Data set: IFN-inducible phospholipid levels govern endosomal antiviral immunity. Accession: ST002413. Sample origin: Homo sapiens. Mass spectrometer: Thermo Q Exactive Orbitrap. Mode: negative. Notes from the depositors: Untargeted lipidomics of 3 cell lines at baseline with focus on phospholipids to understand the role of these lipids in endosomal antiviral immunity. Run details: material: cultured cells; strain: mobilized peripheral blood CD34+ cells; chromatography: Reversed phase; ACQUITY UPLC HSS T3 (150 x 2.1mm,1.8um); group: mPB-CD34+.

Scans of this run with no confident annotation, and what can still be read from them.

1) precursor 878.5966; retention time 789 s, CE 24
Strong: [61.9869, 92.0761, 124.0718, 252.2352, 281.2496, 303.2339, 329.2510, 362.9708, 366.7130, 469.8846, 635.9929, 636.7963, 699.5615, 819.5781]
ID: Tentative composition C49H85NO10P-. This scan alone may not settle the call.

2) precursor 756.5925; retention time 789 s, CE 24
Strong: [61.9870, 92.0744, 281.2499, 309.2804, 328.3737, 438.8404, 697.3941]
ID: Ion formula C43H83NO7P-; adduct and structure open. This scan alone may not settle the call. Much of the strong signal is not assigned to this ion.

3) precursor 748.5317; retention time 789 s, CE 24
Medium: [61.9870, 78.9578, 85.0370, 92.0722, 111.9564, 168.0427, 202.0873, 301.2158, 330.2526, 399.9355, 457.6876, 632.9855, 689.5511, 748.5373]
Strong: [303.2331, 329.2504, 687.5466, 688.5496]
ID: Ion formula C43H75NO7P-; adduct and structure open.
